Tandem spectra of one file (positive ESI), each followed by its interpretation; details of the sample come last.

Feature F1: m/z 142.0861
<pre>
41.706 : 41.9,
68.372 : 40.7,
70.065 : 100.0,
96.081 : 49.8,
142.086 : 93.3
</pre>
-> Composition C7H12NO2+; not identified further. Eluted at 5.4 min. Collision energy 50.
Peak assignments: 142.086 = precursor; 96.081 = C6H10N+ loss of CH2O2; 70.065 = C4H8N+ loss of C3H4O2
Structure candidates for C7H11NO2 [M+H]+, most likely first: CC1OC(=O)C2CCCN12, p=14%; other, p=86%

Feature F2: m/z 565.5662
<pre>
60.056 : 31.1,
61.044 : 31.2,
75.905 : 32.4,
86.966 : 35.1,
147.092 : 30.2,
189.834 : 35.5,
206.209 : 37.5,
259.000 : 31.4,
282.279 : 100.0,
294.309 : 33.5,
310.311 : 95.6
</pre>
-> Ion formula probably C36H73N2O2+. A better scan would help confirm this. Eluted at 5.4 min. Collision energy 50.

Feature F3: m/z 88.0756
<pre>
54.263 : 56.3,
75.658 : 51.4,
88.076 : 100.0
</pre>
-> Composition C4H10NO+; not identified further. Another ion of the same compound would help confirm this. Much of the strong signal is not assigned to this ion. The spectrum may be mixed. Eluted at 5.4 min. Collision energy 50.

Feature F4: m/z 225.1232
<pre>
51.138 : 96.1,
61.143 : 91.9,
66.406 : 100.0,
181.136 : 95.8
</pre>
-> Composition C11H17N2O3+; not identified further. A better scan would help confirm this. Much of the strong signal is not assigned to this ion. Eluted at 5.4 min. Collision energy 50.

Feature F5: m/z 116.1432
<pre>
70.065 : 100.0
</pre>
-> Ion formula probably C7H18N+. Much of the strong signal is not assigned to this ion. The spectrum may be mixed. Eluted at 5.4 min. Collision energy 50.

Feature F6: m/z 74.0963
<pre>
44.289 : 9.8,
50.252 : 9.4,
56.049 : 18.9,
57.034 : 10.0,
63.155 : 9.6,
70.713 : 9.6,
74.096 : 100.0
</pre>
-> Composition C4H12N+; not identified further. Eluted at 5.4 min. Collision energy 50.

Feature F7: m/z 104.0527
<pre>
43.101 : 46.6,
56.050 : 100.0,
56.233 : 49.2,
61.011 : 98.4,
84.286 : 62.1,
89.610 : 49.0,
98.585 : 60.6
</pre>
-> C4H10NS+; most likely C4H9NS as [M+H]+. No structure assigned. The spectrum may be mixed. Eluted at 5.4 min. Collision energy 50.

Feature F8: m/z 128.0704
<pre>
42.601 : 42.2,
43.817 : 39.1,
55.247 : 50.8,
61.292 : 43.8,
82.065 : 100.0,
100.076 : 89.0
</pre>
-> C6H10NO2+; most likely C6H9NO2 as [M+H]+. No structure assigned. A better scan would help confirm this. Eluted at 5.4 min. Collision energy 50.
Peak assignments: 100.076 = C5H10NO+ loss of CO; 82.065 = C5H8N+ loss of CH2O2

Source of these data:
Acquired on: Thermo Orbitrap Exploris 240
Run type: blank
This injection: material: Bacterial cells
Data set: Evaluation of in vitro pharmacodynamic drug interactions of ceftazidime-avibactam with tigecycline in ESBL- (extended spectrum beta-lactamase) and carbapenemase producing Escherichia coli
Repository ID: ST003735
